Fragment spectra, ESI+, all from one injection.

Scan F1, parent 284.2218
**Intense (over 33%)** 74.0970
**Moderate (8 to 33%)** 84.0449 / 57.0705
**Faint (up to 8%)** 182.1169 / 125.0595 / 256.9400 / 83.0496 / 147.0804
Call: Ion C16H30NO3+, likely [M+H]+ of C16H29NO3; structure open. tR 3.2 min.
Annotated peaks: 57.0705: C4H9+; 74.0970: C4H12N+; 83.0496: C5H7O+; 84.0449: C4H6NO+; 125.0595: C7H9O2+; 147.0804: C10H11O+

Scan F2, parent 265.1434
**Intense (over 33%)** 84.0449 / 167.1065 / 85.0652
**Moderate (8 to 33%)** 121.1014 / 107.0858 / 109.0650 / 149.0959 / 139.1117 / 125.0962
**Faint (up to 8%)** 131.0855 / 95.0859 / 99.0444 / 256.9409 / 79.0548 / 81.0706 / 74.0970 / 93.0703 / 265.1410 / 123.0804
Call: Ion formula probably C15H21O4+. A better scan would help confirm this. tR 2.9 min.
Annotated peaks: 79.0548: C6H7+; 81.0706: C6H9+; 85.0652: C5H9O+; 93.0703: C7H9+; 95.0859: C7H11+; 99.0444: C5H7O2+; 107.0858: C8H11+; 109.0650: C7H9O+; 121.1014: C9H13+; 123.0804: C8H11O+; 125.0962: C8H13O+; 131.0855: C10H11+; 139.1117: C9H15O+; 149.0959: C10H13O+; 167.1065: C10H15O2+

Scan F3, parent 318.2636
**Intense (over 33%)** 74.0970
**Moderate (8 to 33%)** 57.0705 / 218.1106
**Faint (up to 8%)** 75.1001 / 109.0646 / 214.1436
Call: Tentative formulas, best first: C17H36NO4+ 0.54. Under C17H36NO4+: fragments: 109.0646 C7H9O+, 57.0705 C4H9+. tR 2.8 min.

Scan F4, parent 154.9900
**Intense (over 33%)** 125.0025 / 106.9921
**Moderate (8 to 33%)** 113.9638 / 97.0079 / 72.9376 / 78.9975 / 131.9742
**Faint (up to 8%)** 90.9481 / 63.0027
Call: Reads as iron adduct ion (FeC4H7N2O+). A better scan would help confirm this. tR 2.9 min.

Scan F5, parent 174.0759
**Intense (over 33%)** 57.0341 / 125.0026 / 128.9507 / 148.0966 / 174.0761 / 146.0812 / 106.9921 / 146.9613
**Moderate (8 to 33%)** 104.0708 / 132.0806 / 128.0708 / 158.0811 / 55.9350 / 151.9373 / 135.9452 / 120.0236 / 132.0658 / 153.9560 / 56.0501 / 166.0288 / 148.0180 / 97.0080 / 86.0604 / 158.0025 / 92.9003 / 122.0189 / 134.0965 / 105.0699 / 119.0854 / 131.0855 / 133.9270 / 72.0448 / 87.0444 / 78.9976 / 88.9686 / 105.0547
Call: Ion formula probably C7H12NO4+. Much of the strong signal is not assigned to this ion. tR 3.0 min.

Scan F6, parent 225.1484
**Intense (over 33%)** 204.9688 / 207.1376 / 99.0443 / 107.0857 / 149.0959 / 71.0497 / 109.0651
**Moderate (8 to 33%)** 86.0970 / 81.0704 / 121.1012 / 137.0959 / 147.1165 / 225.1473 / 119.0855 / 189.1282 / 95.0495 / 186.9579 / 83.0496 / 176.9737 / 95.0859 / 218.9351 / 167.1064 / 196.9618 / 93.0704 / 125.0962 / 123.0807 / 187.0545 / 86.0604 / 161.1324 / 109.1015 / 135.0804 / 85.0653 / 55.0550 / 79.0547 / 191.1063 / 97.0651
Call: Mass differences fit H2O to 207.1376, 2 H2O to 189.1282, CH2O2 + H2O to 161.1324. Fragments with one fitting formula: 135.0804 C9H11O+, 125.0962 C8H13O+, 123.0807 C8H11O+, 121.1012 C9H13+, 119.0855 C9H11+, 109.1015 C8H13+, 109.0651 C7H9O+, 107.0857 C8H11+, 99.0443 C5H7O2+, 97.0651 C6H9O+, 95.0859 C7H11+, 95.0495 C6H7O+, 93.0704 C7H9+, 86.0970 C5H12N+, 85.0653 C5H9O+, 83.0496 C5H7O+, 81.0704 C6H9+, 79.0547 C6H7+, 71.0497 C4H7O+. Commonly read as 86.0970 (leucine or isoleucine immonium), though other structures fit. tR 3.1 min.

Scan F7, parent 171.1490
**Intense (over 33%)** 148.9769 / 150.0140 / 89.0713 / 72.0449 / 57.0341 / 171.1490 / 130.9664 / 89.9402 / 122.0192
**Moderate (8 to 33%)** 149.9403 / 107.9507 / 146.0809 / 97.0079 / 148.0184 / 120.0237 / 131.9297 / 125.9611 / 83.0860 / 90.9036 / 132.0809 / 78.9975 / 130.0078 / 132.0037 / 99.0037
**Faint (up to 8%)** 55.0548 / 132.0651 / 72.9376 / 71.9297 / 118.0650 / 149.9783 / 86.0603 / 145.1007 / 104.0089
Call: Composition C9H19N2O+; not identified further. Much of the strong signal is not assigned to this ion. tR 3.0 min.

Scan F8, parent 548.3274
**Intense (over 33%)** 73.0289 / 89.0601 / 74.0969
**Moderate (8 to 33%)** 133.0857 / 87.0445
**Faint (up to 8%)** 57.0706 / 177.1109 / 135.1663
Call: Ion formula probably C23H50NO13+. tR 3.1 min.
Annotated peaks: 57.0706: C4H9+; 73.0289: C3H5O2+; 87.0445: C4H7O2+; 89.0601: C4H9O2+; 133.0857: C6H13O3+

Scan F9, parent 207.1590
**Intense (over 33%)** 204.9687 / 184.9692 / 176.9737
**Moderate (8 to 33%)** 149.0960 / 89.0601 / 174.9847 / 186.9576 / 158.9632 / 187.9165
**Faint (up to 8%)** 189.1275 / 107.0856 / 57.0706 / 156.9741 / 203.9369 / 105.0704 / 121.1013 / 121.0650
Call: Ion formula probably C10H23O4+. A better scan would help confirm this. Much of the strong signal is not assigned to this ion. tR 3.1 min.

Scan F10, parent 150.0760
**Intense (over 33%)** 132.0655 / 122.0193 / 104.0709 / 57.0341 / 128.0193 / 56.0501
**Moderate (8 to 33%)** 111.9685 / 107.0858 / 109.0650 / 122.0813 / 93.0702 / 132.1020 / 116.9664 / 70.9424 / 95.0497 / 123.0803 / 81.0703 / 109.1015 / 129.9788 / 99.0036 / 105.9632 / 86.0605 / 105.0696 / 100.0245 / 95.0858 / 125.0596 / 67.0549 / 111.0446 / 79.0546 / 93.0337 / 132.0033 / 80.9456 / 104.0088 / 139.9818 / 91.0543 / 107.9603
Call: Ion C5H12NO4+, likely [M+H]+ of C5H11NO4; structure open. Much of the strong signal is not assigned to this ion. tR 2.9 min.

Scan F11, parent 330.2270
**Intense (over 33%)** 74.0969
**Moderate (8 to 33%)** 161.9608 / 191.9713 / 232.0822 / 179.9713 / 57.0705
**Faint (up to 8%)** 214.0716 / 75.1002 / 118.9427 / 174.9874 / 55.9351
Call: Ion formula probably C17H32NO5+. tR 2.9 min.
Annotated peaks: 57.0705: C4H9+; 74.0969: C4H12N+

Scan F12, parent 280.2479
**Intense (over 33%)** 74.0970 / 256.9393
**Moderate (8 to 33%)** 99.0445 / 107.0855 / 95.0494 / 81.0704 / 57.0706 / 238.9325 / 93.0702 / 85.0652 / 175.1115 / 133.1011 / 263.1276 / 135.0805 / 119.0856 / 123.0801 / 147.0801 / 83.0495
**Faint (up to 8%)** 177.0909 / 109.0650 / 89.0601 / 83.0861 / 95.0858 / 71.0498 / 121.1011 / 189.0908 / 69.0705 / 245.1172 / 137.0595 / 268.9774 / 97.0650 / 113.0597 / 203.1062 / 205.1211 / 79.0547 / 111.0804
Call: Ion formula probably C14H34NO4+. This spectrum alone may not be enough to confirm it. tR 3.1 min.
Annotated peaks: 57.0706: C4H9+; 69.0705: C5H9+; 71.0498: C4H7O+; 79.0547: C6H7+; 81.0704: C6H9+; 83.0495: C5H7O+; 83.0861: C6H11+; 85.0652: C5H9O+; 93.0702: C7H9+; 95.0494: C6H7O+; 95.0858: C7H11+; 97.0650: C6H9O+; 99.0445: C5H7O2+; 107.0855: C8H11+; 109.0650: C7H9O+; 111.0804: C7H11O+; 113.0597: C6H9O2+; 119.0856: C9H11+; 121.1011: C9H13+; 123.0801: C8H11O+; 133.1011: C10H13+

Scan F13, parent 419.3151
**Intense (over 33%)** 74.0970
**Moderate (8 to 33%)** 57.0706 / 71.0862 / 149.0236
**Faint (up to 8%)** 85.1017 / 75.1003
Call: Composition C26H43O4+; not identified further. Much of the strong signal is not assigned to this ion. tR 3.1 min.

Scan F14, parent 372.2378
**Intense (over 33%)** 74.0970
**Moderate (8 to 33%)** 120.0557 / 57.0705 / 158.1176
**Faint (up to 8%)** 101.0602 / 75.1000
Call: Ion formula probably C19H34NO6+. A better scan would help confirm this. tR 2.9 min.
Annotated peaks: 57.0705: C4H9+; 74.0970: C4H12N+; 101.0602: C5H9O2+; 158.1176: C8H16NO2+

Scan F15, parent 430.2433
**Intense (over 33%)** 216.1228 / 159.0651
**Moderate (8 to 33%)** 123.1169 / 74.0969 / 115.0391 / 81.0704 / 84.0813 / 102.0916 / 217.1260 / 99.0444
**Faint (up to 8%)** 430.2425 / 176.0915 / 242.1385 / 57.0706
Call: [M+H]+ of C21H35NO8; a weak lead is COC(=O)CCC(=O)OCCN1C(C)(C)CC(OC(=O)CCC(=O)OC)CC1(C)C or something close to it. tR 3.1 min.
Candidates for C21H35NO8 [M+H]+, with the chance of each: COC(=O)CCC(=O)OCCN1C(C)(C)CC(OC(=O)CCC(=O)OC)CC1(C)C 0.30; CC1(C)CC(OC(=O)CCCC(=O)O)CC(C)(C)N1CCOC(=O)CCCC(=O)O (in silico) 0.09; not listed 0.61
Annotated peaks: 57.0706: C4H9+; 74.0969: C4H12N+; 81.0704: C6H9+; 84.0813: C5H10N+; 99.0444: C5H7O2+; 102.0916: C5H12NO+; 115.0391: C5H7O3+; 123.1169: C9H15+; 159.0651: C7H11O4+; 176.0915: C7H14NO4+; 216.1228: C10H18NO4+; 242.1385: C12H20NO4+; 430.2425: precursor

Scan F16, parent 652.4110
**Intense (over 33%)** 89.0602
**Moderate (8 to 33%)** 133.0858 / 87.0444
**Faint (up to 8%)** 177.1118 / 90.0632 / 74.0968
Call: [M+NH4]+ of C28H58O15, probably HO-PEG14-OH, OCCOCCOCCOCCOCCOCCOCCOCCOCCOCCOCCOCCOCCOCCO. Class: Organooxygen compounds. tR 3.0 min.
Candidates for C28H58O15 [M+NH4]+, with the chance of each: HO-PEG14-OH, OCCOCCOCCOCCOCCOCCOCCOCCOCCOCCOCCOCCOCCOCCO 0.84; not listed 0.16
Annotated peaks: 87.0444: C4H7O2+; 89.0602: C4H9O2+; 133.0858: C6H13O3+; 177.1118: C8H17O4+

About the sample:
Source given for the study: environmental samples
Instrument: Q Exactive HF
Preparation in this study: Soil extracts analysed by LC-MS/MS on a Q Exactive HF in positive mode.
Method: positive mode LC-MS/MS, Q Exactive HF
Material: forest soil
Setting: forest
Project: Tuebingen Forest Soil Meta-Metabolome
